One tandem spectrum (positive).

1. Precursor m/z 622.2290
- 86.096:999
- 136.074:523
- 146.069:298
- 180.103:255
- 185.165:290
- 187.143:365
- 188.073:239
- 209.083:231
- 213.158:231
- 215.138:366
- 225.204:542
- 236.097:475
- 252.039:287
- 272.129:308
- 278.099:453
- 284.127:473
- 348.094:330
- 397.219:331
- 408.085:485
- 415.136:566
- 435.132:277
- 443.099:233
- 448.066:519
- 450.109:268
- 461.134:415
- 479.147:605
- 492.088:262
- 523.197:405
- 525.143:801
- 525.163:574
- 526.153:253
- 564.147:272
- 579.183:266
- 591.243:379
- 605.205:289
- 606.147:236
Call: By mass alone: 86.096 C5H12N+. Often a marker: 86.096 (leucine or isoleucine immonium); isomers are possible. Eluted at 3.7 min.

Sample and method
Organism or sample type: Lecanicillium psalliotae
Acquired on: Xevo TQ MS
Study design: Pure cultures of the hyperparasitic fungus Lecanicillium psalliotae were grown on different solid substrates (oats, brown rice, white rice, coffee) to compare their metabolite profiles. Runs include blanks and a pooled QC.
Medium: oats
Strain: H35
Title: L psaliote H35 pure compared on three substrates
